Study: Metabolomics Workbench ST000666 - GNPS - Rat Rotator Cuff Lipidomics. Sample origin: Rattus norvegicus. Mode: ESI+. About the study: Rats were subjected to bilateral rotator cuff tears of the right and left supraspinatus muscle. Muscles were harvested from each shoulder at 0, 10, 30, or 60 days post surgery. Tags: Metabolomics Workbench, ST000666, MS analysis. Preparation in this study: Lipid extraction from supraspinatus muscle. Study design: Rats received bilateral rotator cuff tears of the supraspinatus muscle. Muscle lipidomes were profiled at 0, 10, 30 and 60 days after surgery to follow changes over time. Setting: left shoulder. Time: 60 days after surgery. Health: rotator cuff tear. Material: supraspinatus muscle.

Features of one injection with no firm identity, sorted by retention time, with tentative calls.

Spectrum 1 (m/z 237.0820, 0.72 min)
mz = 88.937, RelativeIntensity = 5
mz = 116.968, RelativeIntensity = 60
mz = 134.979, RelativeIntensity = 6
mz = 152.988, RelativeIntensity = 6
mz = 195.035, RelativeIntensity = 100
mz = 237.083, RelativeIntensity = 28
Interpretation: Probably not a sample metabolite as such: calcium adduct ion, CaC8H21O3S+. Estimated probability 0.93.

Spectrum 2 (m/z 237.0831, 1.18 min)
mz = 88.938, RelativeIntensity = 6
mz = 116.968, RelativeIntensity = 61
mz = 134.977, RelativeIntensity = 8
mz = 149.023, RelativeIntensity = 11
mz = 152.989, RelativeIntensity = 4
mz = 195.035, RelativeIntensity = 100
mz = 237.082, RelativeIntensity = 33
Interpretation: Probably not a sample metabolite as such: calcium adduct ion, CaC8H21O3S+. Estimated probability 0.93.

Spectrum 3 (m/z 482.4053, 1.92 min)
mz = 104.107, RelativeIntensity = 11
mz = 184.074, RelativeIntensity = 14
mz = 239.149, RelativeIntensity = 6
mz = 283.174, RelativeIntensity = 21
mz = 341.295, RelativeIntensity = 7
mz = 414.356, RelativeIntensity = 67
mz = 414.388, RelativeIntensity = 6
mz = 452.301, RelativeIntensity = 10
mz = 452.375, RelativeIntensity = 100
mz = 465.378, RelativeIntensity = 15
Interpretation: Ion formula probably C25H56NO7+. The call may need more than this one scan.

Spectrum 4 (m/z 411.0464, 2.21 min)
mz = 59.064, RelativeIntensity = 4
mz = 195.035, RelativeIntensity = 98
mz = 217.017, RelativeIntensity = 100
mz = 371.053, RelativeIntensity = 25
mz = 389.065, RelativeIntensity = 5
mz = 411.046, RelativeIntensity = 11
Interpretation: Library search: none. Tentative formulas, best first: C16H15N2O9S+, score 0.18.

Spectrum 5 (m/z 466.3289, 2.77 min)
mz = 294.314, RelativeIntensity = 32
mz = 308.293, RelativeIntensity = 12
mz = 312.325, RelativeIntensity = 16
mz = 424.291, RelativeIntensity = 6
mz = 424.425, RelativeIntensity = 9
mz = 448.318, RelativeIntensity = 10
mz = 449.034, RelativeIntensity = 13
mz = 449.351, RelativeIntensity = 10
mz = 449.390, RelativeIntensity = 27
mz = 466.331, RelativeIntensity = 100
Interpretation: Ion formula probably C23H49NO6P+.

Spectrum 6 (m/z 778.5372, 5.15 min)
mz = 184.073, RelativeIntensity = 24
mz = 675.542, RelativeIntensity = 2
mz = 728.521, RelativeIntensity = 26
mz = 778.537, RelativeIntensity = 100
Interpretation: Likely formula C44H76NO8P ([M+H]+, ion C44H77NO8P+). Estimated probability 0.84.
Annotated peaks: m/z 778.537 precursor | m/z 728.521 C40H75NO8P+ | m/z 184.073 C5H15NO4P+

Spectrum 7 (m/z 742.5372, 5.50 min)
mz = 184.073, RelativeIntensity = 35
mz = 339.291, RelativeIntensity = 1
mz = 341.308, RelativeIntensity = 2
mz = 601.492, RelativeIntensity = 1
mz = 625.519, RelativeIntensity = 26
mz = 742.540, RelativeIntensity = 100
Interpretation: Ion formula probably C41H77NO8P+. Likely class: Glycerophospholipids. Estimated probability 0.89.
Annotated peaks: m/z 742.540 precursor | m/z 339.291 C21H39O3+ | m/z 184.073 C5H15NO4P+

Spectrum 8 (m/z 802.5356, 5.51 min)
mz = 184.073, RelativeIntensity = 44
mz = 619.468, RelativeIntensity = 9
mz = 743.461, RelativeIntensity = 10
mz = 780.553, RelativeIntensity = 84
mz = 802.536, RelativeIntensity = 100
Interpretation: Ion formula probably C44H78NNaO8P+.

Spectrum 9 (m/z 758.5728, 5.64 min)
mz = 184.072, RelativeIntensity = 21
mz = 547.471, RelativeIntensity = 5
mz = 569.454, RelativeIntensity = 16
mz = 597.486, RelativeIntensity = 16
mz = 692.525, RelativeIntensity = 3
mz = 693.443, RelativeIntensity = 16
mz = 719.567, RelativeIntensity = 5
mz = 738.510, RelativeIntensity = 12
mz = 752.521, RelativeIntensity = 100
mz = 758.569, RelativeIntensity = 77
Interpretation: Ion formula probably C42H81NO8P+. This scan alone may not settle the call.

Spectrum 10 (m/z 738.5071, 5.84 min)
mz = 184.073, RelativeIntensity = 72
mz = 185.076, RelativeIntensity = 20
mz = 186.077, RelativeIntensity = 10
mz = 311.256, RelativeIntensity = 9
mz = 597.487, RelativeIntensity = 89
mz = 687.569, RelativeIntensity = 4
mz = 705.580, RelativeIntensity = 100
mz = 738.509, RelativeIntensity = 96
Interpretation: Ion formula C41H73NO8P+; adduct and structure open. Likely class: Glycerophospholipids. Estimated probability 0.97.
Annotated peaks: m/z 738.509 precursor | m/z 597.487 C39H65O4+ | m/z 184.073 C5H15NO4P+

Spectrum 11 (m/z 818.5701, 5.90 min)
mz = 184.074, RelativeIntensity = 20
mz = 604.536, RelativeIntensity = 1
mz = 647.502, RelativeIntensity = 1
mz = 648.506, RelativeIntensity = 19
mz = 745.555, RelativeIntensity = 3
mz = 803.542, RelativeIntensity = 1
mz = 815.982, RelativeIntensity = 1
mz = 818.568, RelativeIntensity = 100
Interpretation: Ion formula probably C47H81NO8P+. Estimated probability 0.72.
Annotated peaks: m/z 818.568 precursor | m/z 745.555 C45H78O6P+ | m/z 184.074 C5H15NO4P+

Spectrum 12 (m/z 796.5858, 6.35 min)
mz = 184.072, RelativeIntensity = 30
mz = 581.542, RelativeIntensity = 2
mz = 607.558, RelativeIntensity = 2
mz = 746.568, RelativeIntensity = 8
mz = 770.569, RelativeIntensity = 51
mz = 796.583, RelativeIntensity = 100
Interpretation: Ion formula probably C45H83NO8P+. Estimated probability 0.61.
Annotated peaks: m/z 796.583 precursor | m/z 770.569 C43H81NO8P+ | m/z 746.568 C41H81NO8P+ | m/z 184.072 C5H15NO4P+

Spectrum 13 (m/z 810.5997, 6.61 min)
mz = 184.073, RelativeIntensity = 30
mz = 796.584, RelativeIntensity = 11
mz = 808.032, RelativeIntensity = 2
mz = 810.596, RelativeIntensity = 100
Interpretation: Likely formula C46H84NO8P ([M+H]+, ion C46H85NO8P+). Estimated probability 0.89.
Annotated peaks: m/z 810.596 precursor | m/z 796.584 C45H83NO8P+ | m/z 184.073 C5H15NO4P+

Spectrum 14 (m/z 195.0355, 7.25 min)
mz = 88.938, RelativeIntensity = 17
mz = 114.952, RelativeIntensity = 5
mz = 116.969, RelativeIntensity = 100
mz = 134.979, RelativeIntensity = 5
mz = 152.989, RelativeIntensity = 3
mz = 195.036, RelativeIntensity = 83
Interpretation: Reads as inorganic or metal-containing ion. Estimated probability 0.80.

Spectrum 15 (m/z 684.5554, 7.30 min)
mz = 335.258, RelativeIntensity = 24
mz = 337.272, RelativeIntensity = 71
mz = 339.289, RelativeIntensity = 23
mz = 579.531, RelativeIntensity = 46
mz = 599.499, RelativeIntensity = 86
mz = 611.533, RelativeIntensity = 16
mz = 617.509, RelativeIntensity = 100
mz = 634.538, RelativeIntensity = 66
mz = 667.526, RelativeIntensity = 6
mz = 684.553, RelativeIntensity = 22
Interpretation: Ion formula C43H74NO5+; adduct and structure open. Estimated probability 0.95.
Annotated peaks: m/z 684.553 precursor | m/z 667.526 C43H71O5+ | m/z 634.538 C39H72NO5+ | m/z 579.531 C37H71O4+ | m/z 339.289 C21H39O3+ | m/z 337.272 C21H37O3+ | m/z 335.258 C21H35O3+

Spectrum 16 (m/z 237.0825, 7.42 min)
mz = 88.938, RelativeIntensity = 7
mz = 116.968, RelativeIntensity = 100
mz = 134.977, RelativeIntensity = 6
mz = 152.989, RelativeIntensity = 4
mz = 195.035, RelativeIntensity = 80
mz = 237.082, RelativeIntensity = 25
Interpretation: Probably not a sample metabolite as such: calcium adduct ion, CaC8H21O3S+. Estimated probability 0.93.

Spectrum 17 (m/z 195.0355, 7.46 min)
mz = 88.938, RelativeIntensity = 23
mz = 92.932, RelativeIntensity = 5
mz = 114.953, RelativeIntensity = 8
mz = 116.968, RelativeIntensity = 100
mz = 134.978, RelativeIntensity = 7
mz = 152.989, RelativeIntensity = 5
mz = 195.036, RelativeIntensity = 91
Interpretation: Reads as inorganic or metal-containing ion. Estimated probability 0.80.

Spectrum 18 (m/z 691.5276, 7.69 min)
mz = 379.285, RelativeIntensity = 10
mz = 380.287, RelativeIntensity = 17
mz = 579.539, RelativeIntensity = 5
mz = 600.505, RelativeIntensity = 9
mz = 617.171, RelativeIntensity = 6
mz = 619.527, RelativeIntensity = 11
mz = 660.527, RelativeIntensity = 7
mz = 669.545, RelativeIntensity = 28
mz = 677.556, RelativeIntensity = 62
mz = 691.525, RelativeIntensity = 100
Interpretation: Ion formula probably C43H72NaO5+. Another ion of the same compound would help confirm this.

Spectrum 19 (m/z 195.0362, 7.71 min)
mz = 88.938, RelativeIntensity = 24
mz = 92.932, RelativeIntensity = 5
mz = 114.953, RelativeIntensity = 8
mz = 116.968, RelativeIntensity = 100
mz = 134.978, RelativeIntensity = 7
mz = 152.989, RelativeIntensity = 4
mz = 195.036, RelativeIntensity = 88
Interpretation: Reads as inorganic or metal-containing ion. Estimated probability 0.80.

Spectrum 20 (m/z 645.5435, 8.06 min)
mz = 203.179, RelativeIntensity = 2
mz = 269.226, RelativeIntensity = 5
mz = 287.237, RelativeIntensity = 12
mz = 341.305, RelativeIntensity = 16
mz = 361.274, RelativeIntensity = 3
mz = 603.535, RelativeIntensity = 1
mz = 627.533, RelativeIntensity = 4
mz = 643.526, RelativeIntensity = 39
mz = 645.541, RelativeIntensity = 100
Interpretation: Ion formula probably C41H73O5+.

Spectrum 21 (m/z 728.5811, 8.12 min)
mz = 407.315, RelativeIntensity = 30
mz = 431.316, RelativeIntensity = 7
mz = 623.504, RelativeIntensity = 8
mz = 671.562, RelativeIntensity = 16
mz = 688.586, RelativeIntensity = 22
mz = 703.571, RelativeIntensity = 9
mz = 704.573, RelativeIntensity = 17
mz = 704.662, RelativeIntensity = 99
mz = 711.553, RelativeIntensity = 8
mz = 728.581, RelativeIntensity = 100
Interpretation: Ion formula probably C45H78NO6+. This scan alone may not settle the call.

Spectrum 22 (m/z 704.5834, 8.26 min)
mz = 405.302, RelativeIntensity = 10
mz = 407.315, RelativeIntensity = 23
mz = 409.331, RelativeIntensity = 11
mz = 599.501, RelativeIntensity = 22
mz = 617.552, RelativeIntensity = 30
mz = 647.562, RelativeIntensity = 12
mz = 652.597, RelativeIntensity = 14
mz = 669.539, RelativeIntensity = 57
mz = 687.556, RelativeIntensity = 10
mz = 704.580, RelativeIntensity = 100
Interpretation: Ion formula probably C43H78NO6+. Estimated probability 0.54.
Annotated peaks: m/z 704.580 precursor | m/z 687.556 C43H75O6+ | m/z 647.562 C41H75O5+ | m/z 617.552 C40H73O4+ | m/z 599.501 C39H67O4+ | m/z 409.331 C25H45O4+ | m/z 407.315 C25H43O4+ | m/z 405.302 C25H41O4+

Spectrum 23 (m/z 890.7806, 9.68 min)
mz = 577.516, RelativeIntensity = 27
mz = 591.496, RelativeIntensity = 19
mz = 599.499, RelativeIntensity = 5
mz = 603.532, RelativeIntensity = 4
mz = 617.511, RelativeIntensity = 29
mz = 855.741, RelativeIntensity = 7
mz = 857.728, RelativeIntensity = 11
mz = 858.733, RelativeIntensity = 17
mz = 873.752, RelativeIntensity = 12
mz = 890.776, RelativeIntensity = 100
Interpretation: Ion formula probably C55H104NO7+.
Annotated peaks: m/z 890.776 precursor | m/z 873.752 C55H101O7+ | m/z 858.733 C54H98O7+• | m/z 855.741 C55H99O6+ | m/z 617.511 C39H69O5+ | m/z 603.532 C39H71O4+ | m/z 591.496 C37H67O5+ | m/z 577.516 C37H69O4+

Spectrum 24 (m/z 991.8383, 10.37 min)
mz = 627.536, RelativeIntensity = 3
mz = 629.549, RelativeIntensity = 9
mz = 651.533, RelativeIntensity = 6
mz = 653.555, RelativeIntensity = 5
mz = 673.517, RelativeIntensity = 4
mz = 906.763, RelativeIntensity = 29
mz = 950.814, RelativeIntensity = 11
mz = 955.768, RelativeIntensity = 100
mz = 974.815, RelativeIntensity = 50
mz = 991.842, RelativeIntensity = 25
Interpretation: Ion formula C63H111N2O6+; adduct and structure open. Another ion of the same compound would help confirm this.

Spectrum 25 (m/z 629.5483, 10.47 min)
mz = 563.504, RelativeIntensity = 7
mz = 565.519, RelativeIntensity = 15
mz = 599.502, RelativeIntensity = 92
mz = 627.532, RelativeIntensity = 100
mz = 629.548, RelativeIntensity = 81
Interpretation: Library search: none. Tentative formulas, best first: C41H73O4+, score 0.78. Top candidate: [M+H]+ of C41H72O4. Assuming C41H73O4+: assigned ions: 599.502 C39H67O4+, 565.519 C36H69O4+, 563.504 C36H67O4+.

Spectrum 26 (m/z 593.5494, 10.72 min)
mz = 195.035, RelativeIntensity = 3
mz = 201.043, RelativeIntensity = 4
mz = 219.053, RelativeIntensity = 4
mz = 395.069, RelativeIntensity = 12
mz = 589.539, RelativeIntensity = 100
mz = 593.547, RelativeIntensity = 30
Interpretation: Reads as inorganic or metal-containing ion. This scan alone may not settle the call. Estimated probability 0.78.

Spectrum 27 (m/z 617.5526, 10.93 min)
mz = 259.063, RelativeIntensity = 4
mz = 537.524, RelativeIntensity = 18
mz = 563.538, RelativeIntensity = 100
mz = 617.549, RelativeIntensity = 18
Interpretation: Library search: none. Tentative formulas, best first: C40H73O4+, score 0.18.

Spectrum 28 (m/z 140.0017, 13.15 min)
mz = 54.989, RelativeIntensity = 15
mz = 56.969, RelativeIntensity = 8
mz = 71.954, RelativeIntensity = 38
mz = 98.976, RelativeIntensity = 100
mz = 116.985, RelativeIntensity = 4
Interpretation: Reads as inorganic or metal-containing ion. Estimated probability 0.80.

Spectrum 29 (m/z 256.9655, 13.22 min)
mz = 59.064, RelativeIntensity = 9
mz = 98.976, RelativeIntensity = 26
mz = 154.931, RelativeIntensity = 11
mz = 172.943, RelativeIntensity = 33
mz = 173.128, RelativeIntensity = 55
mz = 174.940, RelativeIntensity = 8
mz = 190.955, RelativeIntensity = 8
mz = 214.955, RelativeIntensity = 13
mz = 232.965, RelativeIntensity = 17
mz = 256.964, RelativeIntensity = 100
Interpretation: Reads as inorganic or metal-containing ion. Estimated probability 0.80.
